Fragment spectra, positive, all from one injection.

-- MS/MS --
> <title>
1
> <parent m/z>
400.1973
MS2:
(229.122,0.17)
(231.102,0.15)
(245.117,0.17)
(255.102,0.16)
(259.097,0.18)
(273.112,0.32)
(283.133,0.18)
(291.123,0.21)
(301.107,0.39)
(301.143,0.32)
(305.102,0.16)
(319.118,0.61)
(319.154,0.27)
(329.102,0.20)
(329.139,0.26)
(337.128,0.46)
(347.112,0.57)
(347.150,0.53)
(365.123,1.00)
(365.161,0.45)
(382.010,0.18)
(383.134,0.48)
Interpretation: Ion C19H30NO8+, likely [M+NH4]+ of C19H26O8; structure open. This scan alone may not settle the call. Confidence 0.82. Eluted at 3.9 min.
Peak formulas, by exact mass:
- 347.150: C19H23O6+
- 337.128: C17H21O7+
- 329.139: C19H21O5+
- 319.154: C18H23O5+
- 319.118: C17H19O6+
- 305.102: C16H17O6+
- 301.143: C18H21O4+
- 301.107: C17H17O5+
- 291.123: C16H19O5+
- 283.133: C18H19O3+
- 273.112: C16H17O4+
- 255.102: C16H15O3+

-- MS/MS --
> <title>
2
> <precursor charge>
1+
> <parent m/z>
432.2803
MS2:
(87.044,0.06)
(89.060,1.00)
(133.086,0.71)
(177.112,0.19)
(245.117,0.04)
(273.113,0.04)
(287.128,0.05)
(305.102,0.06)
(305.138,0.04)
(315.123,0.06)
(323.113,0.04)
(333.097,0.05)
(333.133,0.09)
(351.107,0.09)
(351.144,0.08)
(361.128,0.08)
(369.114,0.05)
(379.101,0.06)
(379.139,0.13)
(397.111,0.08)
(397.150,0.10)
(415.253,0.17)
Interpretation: Ion formula probably C18H42NO10+. This scan alone may not settle the call. Confidence 0.80. Eluted at 3.9 min.
Peak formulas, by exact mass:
- 415.253: C18H39O10+
- 177.112: C8H17O4+
- 133.086: C6H13O3+
- 89.060: C4H9O2+
- 87.044: C4H7O2+

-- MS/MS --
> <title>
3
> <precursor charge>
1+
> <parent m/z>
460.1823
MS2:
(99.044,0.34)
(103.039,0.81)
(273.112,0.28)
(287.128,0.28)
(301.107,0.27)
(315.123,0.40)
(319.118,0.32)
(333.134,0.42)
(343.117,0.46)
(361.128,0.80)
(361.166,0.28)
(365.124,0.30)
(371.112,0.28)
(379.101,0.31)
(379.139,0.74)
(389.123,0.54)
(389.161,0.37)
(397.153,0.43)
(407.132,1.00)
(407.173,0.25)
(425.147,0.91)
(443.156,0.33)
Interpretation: Ion C20H30NO11+, likely [M+NH4]+ of C20H26O11; structure open. Confidence 0.96. Eluted at 3.9 min.
Peak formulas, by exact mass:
- 389.123: C20H21O8+
- 379.139: C19H23O8+
- 371.112: C20H19O7+
- 365.124: C18H21O8+
- 361.128: C19H21O7+
- 343.117: C19H19O6+
- 333.134: C18H21O6+
- 319.118: C17H19O6+
- 315.123: C18H19O5+
- 301.107: C17H17O5+
- 287.128: C17H19O4+
- 103.039: C4H7O3+
- 99.044: C5H7O2+

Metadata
Source given for the study: environmental samples
Acquired on: Q Exactive
Study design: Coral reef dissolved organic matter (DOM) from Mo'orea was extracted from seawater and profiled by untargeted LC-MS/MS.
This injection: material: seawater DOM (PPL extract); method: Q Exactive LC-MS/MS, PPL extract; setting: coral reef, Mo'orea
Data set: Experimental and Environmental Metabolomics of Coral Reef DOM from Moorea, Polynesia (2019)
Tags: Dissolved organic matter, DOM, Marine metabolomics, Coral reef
